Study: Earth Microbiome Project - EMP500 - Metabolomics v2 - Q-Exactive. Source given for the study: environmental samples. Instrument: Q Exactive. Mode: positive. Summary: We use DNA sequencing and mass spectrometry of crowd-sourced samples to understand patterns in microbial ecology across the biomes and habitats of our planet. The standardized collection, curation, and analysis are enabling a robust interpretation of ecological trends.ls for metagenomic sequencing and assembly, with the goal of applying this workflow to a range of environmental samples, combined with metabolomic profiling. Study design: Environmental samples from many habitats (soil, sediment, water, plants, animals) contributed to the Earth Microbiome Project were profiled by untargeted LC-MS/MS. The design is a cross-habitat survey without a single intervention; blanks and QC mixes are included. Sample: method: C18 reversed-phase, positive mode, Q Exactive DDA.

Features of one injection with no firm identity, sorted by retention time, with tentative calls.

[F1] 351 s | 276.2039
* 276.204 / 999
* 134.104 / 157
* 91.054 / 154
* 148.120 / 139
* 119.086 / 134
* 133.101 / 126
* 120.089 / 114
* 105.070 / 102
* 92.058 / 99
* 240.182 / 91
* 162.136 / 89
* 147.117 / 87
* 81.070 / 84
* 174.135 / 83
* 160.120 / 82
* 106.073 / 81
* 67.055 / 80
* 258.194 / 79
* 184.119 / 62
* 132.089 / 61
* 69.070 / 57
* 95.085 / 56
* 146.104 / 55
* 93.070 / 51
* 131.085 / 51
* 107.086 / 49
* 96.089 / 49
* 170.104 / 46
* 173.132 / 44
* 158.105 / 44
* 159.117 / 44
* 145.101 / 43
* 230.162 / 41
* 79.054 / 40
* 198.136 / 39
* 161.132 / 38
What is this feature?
Ion formula C18H27O2+; adduct and structure open. The selected precursor is its M+1 isotope peak.

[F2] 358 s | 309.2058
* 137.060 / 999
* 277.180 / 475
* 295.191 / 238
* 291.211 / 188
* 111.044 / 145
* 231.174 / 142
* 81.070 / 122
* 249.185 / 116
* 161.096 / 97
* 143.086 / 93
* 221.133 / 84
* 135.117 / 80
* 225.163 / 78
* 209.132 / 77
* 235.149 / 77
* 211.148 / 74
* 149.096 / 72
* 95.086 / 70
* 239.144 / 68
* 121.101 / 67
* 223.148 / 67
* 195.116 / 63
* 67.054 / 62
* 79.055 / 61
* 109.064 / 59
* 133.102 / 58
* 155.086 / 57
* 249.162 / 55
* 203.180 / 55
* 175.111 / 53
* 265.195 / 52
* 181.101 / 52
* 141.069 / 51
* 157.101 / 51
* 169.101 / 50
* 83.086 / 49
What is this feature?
Likely formula C18H28O4 ([M+H]+, ion C18H29O4+).
Peak assignments: 295.191: C17H27O4+; 277.180: C17H25O3+; 249.185: C16H25O2+; 239.144: C17H19O+; 231.174: C16H23O+; 225.163: C17H21+; 223.148: C17H19+; 221.133: C17H17+; 211.148: C16H19+; 209.132: C16H17+; 203.180: C15H23+; 195.116: C15H15+; 175.111: C12H15O+; 169.101: C13H13+; 161.096: C11H13O+; 157.101: C12H13+; 155.086: C12H11+; 149.096: C10H13O+; 143.086: C11H11+; 141.069: C11H9+; 137.060: C8H9O2+; 135.117: C10H15+; 133.102: C10H13+; 121.101: C9H13+; 111.044: C6H7O2+; 109.064: C7H9O+; 95.086: C7H11+; 83.086: C6H11+; 81.070: C6H9+; 79.055: C6H7+; 67.054: C5H7+

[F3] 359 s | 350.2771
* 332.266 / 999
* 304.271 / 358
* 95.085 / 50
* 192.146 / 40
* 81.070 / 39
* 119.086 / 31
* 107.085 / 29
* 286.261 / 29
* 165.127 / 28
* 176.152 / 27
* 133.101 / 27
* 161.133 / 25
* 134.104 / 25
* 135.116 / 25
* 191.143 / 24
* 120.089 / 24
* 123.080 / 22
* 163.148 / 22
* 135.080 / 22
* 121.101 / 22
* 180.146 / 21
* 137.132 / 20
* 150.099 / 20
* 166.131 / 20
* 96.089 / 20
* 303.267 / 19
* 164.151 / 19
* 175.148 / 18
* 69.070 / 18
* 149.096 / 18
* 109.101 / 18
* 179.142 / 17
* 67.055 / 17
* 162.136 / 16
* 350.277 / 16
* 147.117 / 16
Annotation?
Ion formula probably C22H37O3+. The selected precursor is its M+1 isotope peak.

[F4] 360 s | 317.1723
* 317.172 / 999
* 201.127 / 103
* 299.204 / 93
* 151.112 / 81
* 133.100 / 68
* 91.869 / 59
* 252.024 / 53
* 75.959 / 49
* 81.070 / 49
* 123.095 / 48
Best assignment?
Ion formula probably C17H26NaO4+.

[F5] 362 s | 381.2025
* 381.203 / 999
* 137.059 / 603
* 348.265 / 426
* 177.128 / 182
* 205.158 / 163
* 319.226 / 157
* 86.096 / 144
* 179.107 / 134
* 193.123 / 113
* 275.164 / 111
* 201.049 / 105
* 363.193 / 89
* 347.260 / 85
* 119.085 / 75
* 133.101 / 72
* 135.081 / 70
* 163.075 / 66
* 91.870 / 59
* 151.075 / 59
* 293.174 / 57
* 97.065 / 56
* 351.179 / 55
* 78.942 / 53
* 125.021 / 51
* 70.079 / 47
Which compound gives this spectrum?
Fragments with one fitting formula: 135.081 C9H11O+, 133.101 C10H13+, 119.085 C9H11+, 97.065 C6H9O+, 86.096 C5H12N+. No formula scored well. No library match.

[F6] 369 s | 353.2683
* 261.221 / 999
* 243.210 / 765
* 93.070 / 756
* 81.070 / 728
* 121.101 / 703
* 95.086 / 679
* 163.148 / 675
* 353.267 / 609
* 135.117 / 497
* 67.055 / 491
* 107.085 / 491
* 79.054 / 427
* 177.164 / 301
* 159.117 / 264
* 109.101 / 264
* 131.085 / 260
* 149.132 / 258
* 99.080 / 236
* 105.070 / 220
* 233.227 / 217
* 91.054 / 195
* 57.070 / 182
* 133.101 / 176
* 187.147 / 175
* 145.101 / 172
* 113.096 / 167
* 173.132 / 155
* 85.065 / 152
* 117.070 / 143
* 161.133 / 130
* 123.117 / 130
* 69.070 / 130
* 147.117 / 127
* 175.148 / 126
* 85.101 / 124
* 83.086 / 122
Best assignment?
A weak lead: MG 18:3, C21H36O4, [M+H]+.
Peak assignments: 353.267: C21H37O4+ (precursor); 261.221: C18H29O+; 243.210: C18H27+; 233.227: C17H29+; 187.147: C14H19+; 177.164: C13H21+; 175.148: C13H19+; 173.132: C13H17+; 163.148: C12H19+; 161.133: C12H17+; 159.117: C12H15+; 149.132: C11H17+; 147.117: C11H15+; 145.101: C11H13+; 135.117: C10H15+; 133.101: C10H13+; 131.085: C10H11+; 123.117: C9H15+; 121.101: C9H13+; 117.070: C9H9+; 113.096: C7H13O+; 109.101: C8H13+; 107.085: C8H11+; 105.070: C8H9+; 99.080: C6H11O+; 95.086: C7H11+; 93.070: C7H9+; 91.054: C7H7+; 85.101: C6H13+; 85.065: C5H9O+; 83.086: C6H11+; 81.070: C6H9+; 79.054: C6H7+; 69.070: C5H9+; 67.055: C5H7+; 57.070: C4H9+

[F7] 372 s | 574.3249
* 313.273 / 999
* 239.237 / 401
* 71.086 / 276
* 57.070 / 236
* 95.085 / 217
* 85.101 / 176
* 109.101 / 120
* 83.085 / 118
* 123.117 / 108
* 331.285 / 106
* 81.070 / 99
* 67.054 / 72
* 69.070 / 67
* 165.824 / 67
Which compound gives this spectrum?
A weak lead: SQMG 16:0, C25H48O11S, [M+NH4]+.
Peak assignments: 331.285: C19H39O4+; 313.273: C19H37O3+; 239.237: C16H31O+; 123.117: C9H15+; 109.101: C8H13+; 95.085: C7H11+; 85.101: C6H13+; 83.085: C6H11+; 81.070: C6H9+; 71.086: C5H11+; 69.070: C5H9+; 67.054: C5H7+; 57.070: C4H9+

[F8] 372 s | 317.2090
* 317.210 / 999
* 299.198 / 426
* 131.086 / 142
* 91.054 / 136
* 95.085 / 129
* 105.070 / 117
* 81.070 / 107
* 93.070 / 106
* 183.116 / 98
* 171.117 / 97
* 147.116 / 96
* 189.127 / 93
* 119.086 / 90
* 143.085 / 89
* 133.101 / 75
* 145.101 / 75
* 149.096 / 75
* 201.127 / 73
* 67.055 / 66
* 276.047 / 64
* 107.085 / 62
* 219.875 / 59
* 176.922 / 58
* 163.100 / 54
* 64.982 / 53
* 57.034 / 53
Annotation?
Ion formula probably C18H30NaO3+.
Peak assignments: 317.210: C18H30NaO3+ (precursor); 299.198: C18H28NaO2+; 189.127: C13H17O+; 171.117: C13H15+; 149.096: C10H13O+; 147.116: C11H15+; 145.101: C11H13+; 143.085: C11H11+; 133.101: C10H13+; 131.086: C10H11+; 119.086: C9H11+; 107.085: C8H11+; 105.070: C8H9+; 95.085: C7H11+; 93.070: C7H9+; 91.054: C7H7+; 81.070: C6H9+; 67.055: C5H7+; 57.034: C3H5O+

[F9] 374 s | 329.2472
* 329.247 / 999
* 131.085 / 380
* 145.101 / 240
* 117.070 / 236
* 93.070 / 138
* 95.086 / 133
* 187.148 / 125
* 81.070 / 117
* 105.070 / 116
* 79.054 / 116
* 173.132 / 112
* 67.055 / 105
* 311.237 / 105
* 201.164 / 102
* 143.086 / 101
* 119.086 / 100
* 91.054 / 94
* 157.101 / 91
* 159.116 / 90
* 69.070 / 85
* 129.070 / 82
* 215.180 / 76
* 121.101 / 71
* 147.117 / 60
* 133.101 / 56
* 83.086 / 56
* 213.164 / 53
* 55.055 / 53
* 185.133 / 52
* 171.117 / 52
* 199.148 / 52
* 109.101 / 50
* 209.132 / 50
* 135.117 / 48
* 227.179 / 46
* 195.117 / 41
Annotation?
Probably FA 22:5;O, C22H34O3, as [M+H-H2O]+.
Peak assignments: 329.247: C22H33O2+ (precursor); 311.237: C22H31O+; 227.179: C17H23+; 215.180: C16H23+; 213.164: C16H21+; 201.164: C15H21+; 199.148: C15H19+; 187.148: C14H19+; 185.133: C14H17+; 173.132: C13H17+; 171.117: C13H15+; 159.116: C12H15+; 157.101: C12H13+; 147.117: C11H15+; 145.101: C11H13+; 143.086: C11H11+; 135.117: C10H15+; 133.101: C10H13+; 131.085: C10H11+; 129.070: C10H9+; 121.101: C9H13+; 119.086: C9H11+; 117.070: C9H9+; 109.101: C8H13+; 105.070: C8H9+; 95.086: C7H11+; 93.070: C7H9+; 91.054: C7H7+; 83.086: C6H11+; 81.070: C6H9+; 79.054: C6H7+; 69.070: C5H9+; 67.055: C5H7+; 55.055: C4H7+

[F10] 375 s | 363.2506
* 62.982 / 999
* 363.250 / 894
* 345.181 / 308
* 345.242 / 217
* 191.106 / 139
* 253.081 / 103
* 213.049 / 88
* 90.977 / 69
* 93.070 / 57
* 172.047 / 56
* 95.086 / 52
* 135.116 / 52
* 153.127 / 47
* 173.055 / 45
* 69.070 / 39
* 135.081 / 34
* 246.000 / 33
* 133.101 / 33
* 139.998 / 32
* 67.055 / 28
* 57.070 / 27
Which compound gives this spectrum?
Ion formula probably C20H36NaO4+. A better scan would help confirm this.

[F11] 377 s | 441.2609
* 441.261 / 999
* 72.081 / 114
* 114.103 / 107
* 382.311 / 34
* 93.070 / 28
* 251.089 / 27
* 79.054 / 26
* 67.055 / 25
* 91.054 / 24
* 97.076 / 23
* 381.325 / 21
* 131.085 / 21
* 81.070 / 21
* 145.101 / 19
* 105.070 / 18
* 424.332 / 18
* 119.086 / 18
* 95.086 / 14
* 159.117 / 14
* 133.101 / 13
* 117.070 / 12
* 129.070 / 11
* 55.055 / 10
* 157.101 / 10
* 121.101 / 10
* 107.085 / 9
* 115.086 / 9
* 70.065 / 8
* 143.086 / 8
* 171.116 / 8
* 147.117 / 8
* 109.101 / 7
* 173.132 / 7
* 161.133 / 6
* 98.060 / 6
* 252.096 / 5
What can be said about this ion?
Ion formula probably C20H42O8P+. This spectrum alone may not be enough to confirm it.

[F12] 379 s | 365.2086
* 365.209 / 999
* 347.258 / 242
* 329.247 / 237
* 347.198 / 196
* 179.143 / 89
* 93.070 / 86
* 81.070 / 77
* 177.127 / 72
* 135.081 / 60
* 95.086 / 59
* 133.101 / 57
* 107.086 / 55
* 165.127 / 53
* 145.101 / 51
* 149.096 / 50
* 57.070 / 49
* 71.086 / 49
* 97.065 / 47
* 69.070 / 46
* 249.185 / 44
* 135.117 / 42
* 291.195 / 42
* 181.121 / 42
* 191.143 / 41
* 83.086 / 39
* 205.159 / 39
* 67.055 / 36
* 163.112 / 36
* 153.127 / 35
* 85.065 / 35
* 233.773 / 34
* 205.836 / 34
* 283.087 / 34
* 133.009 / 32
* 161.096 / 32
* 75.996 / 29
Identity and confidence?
Ion formula probably C22H30NaO3+. A better scan would help confirm this.
Ranked candidates for C22H30O3 [M+Na]+: 0.21 siccanin, Cc1cc(O)c2c(c1)OC1(C)CCC3C(C)(C)CCCC34COC2C14; 0.79 other
Peak assignments: 365.209: C22H30NaO3+ (precursor); 347.198: C22H28NaO2+; 291.195: C18H27O3+; 249.185: C16H25O2+; 205.159: C14H21O+; 191.143: C13H19O+; 181.121: C11H17O2+; 179.143: C12H19O+; 177.127: C12H17O+; 165.127: C11H17O+; 163.112: C11H15O+; 161.096: C11H13O+; 153.127: C10H17O+; 149.096: C10H13O+; 145.101: C11H13+; 135.117: C10H15+; 135.081: C9H11O+; 133.101: C10H13+; 107.086: C8H11+; 97.065: C6H9O+; 95.086: C7H11+; 93.070: C7H9+; 85.065: C5H9O+; 83.086: C6H11+; 81.070: C6H9+; 71.086: C5H11+; 69.070: C5H9+; 67.055: C5H7+; 57.070: C4H9+

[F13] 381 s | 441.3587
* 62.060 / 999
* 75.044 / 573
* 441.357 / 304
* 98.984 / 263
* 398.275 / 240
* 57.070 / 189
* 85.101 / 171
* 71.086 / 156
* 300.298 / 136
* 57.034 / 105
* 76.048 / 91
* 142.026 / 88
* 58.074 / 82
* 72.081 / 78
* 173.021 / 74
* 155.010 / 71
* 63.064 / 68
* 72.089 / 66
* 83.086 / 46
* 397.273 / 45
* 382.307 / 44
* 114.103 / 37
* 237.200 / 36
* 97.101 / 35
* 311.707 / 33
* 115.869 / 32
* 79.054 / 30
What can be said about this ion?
Likely formula C27H44N4O ([M+H]+, ion C27H45N4O+). A better scan would help confirm this.
Peak assignments: 441.357: C27H45N4O+ (precursor); 85.101: C6H13+; 83.086: C6H11+; 72.081: C4H10N+; 71.086: C5H11+; 62.060: C2H8NO+; 57.070: C4H9+; 57.034: C3H5O+

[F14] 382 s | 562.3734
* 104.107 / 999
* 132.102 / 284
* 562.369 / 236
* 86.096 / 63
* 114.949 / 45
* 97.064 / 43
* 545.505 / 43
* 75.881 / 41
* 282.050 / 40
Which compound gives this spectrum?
[M+H]+ of C32H51NO7; a weak lead is LDGCC 22:6, CCC=CCC=CCC=CCC=CCC=CCC=CCCC(=O)OCC(O)COC(OCC[N+](C)(C)C)C(=O)[O-] or something close to it.
Ranked candidates for C32H51NO7 [M+H]+: 0.66 LDGCC 22:6, CCC=CCC=CCC=CCC=CCC=CCC=CCCC(=O)OCC(O)COC(OCC[N+](C)(C)C)C(=O)[O-]; 0.03 CCC=CCC=CCC=CCC=CCC=CCC=CCCC(=O)OC(CO)COC(OCC[N+](C)(C)C)C(=O)[O-] (in silico); 0.31 other
Peak assignments: 562.369: C32H52NO7+ (precursor); 132.102: C6H14NO2+; 104.107: C5H14NO+; 86.096: C5H12N+

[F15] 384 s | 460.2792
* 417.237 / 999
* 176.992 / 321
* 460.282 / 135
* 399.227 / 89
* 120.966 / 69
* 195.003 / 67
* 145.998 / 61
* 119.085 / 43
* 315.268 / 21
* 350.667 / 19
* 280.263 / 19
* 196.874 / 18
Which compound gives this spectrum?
A weak lead: LPE O-16:1, C21H44NO6P, [M+Na]+.
Peak assignments: 460.282: C21H44NNaO6P+ (precursor); 417.237: C19H39NaO6P+; 399.227: C19H37NaO5P+; 195.003: C3H9NaO6P+; 176.992: C3H7NaO5P+; 145.998: C2H6NNaO3P+; 119.085: C9H11+
